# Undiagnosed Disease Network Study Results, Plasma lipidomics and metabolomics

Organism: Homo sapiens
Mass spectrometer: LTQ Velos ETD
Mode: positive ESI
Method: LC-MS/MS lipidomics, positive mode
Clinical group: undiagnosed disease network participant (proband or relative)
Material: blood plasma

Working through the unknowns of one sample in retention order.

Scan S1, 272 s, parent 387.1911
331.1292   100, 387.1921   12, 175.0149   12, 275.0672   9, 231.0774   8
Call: Neutral losses: C4H8 to 331.1292. Candidate ion formulas, none certain: C19H32O6P+, score 0.61; C24H28NaO3+, score 0.10. Under C19H32O6P+: assigned ions: 331.1292 C15H24O6P+, 275.0672 C11H16O6P+, 231.0774 C10H16O4P+, 175.0149 C6H8O4P+. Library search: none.

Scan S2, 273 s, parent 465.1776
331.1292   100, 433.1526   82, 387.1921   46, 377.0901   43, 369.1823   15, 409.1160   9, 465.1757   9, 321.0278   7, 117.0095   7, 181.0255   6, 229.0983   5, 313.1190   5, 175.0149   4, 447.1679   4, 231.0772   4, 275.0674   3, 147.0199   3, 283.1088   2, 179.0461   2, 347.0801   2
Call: Neutral losses: CH4O to 433.1526. Candidate ion formulas, none certain: C20H35O8P2+, score 0.80. If right, neutral C20H34O8P2, [M+H]+. Under C20H35O8P2+: assigned ions: 447.1679 C20H33O7P2+, 433.1526 C19H31O7P2+, 409.1160 C16H27O8P2+, 377.0901 C15H23O7P2+, 369.1823 C19H30O5P+, 321.0278 C11H15O7P2+, 313.1190 C15H22O5P+, 229.0983 C11H18O3P+, 181.0255 C5H10O5P+, 175.0149 C6H8O4P+. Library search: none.

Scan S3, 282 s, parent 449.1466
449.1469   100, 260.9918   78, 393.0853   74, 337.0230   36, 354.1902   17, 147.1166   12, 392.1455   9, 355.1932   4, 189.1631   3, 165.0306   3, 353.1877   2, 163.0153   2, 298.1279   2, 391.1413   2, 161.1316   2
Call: Neutral losses: C4H8 to 393.0853. Fragments with one fitting formula: 147.1166 C11H15+. Formula: undetermined. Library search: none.

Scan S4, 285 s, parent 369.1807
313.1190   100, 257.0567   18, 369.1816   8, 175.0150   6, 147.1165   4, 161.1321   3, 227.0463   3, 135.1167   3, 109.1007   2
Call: Neutral losses: C4H8 to 313.1190. Candidate ion formulas, none certain: C19H30O5P+, score 0.44. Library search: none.

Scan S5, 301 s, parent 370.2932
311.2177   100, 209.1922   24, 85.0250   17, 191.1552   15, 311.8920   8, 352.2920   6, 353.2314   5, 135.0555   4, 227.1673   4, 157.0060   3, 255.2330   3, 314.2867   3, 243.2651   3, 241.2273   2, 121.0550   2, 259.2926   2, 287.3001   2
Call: Tentative composition C21H40NO4+. Some main peaks are unassigned, so the spectrum may be mixed.

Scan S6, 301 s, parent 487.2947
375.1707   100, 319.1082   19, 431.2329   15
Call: [M+H]+ of C29H43O4P; best candidate, uncertain: CC(C)(C)c1cc2c(c(C(C)(C)C)c1)OP(=O)(O)Oc1c(cc(C(C)(C)C)cc1C(C)(C)C)C2. Confidence 0.54.
Annotated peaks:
- 319.1082 C17H20O4P+
- 375.1707 C21H28O4P+
- 431.2329 C25H36O4P+
Ranked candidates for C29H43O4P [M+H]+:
- 0.54 CC(C)(C)c1cc2c(c(C(C)(C)C)c1)OP(=O)(O)Oc1c(cc(C(C)(C)C)cc1C(C)(C)C)C2
- 0.04 CC(C)(C)c1ccc2c(C(C)(C)C)c1Cc1c(C(C)(C)C)ccc(c1C(C)(C)C)OP(=O)(O)O2
- 0.04 COP1(=O)Oc2c(cc(C(C)(C)C)cc2C(C)(C)C)-c2cc(C(C)(C)C)cc(C(C)(C)C)c2O1
- 0.04 CC(C)(C)c1cc2c(c(C(C)(C)C)c1)Cc1c(cc(C(C)(C)C)cc1C(C)(C)C)OP(=O)(O)O2
- 0.34 not listed

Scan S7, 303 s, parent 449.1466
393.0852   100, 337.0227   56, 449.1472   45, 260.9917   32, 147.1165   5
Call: Neutral losses: C4H8 to 393.0852. Candidate ion formulas, none certain: C20H25N4O6S+, score 0.51; C19H31O8P2+, score 0.36. If right, neutral C20H24N4O6S, [M+H]+. Under C20H25N4O6S+: fragments: 393.0852 C16H17N4O6S+, 337.0227 C12H9N4O6S+, 260.9917 C6H5N4O6S+, 147.1165 C11H15+. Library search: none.

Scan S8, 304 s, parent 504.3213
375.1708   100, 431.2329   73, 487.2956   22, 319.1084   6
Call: Tentative composition C29H47NO4P+. Confidence 0.59.
Annotated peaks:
- 319.1084 C17H20O4P+
- 375.1708 C21H28O4P+
- 431.2329 C25H36O4P+
- 487.2956 C29H44O4P+
Ranked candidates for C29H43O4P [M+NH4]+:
- 0.47 CC(C)(C)c1cc2c(c(C(C)(C)C)c1)OP(=O)(O)Oc1c(cc(C(C)(C)C)cc1C(C)(C)C)C2
- 0.53 not listed

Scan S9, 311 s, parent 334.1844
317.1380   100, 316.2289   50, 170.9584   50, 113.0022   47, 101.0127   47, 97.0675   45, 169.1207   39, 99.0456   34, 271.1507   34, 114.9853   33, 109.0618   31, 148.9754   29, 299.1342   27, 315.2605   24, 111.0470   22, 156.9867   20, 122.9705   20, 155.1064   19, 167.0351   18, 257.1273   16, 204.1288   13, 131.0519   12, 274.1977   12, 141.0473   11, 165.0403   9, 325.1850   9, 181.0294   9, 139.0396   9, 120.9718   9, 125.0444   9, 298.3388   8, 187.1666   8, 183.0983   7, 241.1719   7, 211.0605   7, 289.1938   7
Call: The ion is C15H28NO7+. This scan alone may not settle the call. Some main peaks are unassigned, so the spectrum may be mixed.

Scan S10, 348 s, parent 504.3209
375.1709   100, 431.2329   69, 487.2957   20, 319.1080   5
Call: Tentative composition C29H47NO4P+. Confidence 0.59.
Annotated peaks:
- 319.1080 C17H20O4P+
- 375.1709 C21H28O4P+
- 431.2329 C25H36O4P+
- 487.2957 C29H44O4P+
Ranked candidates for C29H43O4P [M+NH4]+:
- 0.47 CC(C)(C)c1cc2c(c(C(C)(C)C)c1)OP(=O)(O)Oc1c(cc(C(C)(C)C)cc1C(C)(C)C)C2
- 0.53 not listed

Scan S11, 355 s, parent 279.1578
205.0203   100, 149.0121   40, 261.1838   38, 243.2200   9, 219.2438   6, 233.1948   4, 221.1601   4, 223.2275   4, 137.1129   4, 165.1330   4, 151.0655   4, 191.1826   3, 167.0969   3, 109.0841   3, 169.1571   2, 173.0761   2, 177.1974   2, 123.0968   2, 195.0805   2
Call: The ion is C16H23O4+. This scan alone may not settle the call. Some main peaks are unassigned, so the spectrum may be mixed.

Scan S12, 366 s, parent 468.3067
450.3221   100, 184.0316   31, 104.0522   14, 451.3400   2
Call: Tentative composition C22H47NO7P+. Some main peaks are unassigned, so the spectrum may be mixed.

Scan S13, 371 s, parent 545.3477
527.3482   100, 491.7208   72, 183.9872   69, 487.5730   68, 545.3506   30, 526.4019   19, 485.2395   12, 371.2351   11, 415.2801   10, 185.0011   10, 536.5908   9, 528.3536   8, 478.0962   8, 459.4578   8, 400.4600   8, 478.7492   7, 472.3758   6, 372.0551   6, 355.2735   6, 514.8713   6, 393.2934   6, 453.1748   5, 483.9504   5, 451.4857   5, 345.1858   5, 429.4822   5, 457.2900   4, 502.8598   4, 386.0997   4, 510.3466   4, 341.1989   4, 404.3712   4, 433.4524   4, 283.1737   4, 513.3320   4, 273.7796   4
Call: Tentative composition C31H50N2O4P+. This ion alone may not settle the call. Some main peaks are unassigned, so the spectrum may be mixed.

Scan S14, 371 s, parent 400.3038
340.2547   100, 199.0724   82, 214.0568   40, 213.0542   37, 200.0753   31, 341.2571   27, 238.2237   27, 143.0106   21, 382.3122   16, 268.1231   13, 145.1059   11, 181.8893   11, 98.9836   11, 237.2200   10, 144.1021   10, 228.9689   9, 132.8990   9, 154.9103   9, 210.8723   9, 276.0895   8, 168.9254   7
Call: The ion is C22H42NO5+. This scan alone may not settle the call.

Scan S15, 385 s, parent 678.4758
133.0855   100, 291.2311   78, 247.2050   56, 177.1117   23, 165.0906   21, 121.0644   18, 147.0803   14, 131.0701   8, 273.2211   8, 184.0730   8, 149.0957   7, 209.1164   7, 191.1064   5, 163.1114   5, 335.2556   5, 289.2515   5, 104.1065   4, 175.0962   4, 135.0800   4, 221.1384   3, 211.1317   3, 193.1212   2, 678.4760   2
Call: Tentatively CCCCCCCCCc1ccc(OCCOCCOCCOCCOCCOCCOCCOCCOCCOCCO)cc1 or a related isomer (C35H64O11, [M+NH4]+). Confidence 0.53.
Annotated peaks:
- 121.0644 C8H9O+
- 131.0701 C6H11O3+
- 133.0855 C6H13O3+
- 147.0803 C10H11O+
- 149.0957 C10H13O+
- 163.1114 C11H15O+
- 165.0906 C10H13O2+
- 177.1117 C8H17O4+
- 191.1064 C12H15O2+
- 209.1164 C12H17O3+
- 247.2050 C17H27O+
- 273.2211 C19H29O+
- 289.2515 C20H33O+
- 291.2311 C19H31O2+
- 678.4760 C35H68NO11+ (precursor)
Ranked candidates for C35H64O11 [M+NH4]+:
- 0.34 CCCCCCCCCc1ccc(OCCOCCOCCOCCOCCOCCOCCOCCOCCOCCO)cc1
- 0.06 CC(C)CC(C)CC(C)c1ccc(OCCOCCOCCOCCOCCOCCOCCOCCOCCOCCO)cc1
- 0.06 CCC(C)CCC(CC)c1ccc(OCCOCCOCCOCCOCCOCCOCCOCCOCCOCCO)cc1
- 0.04 CCCCCCC(C)(C)c1ccc(OCCOCCOCCOCCOCCOCCOCCOCCOCCOCCO)cc1
- 0.03 CC(C)CCCCCCc1ccc(OCCOCCOCCOCCOCCOCCOCCOCCOCCOCCO)cc1
- 0.47 not listed

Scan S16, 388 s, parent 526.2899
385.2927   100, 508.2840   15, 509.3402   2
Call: Tentative composition C27H45NO7P+. This scan alone may not settle the call.
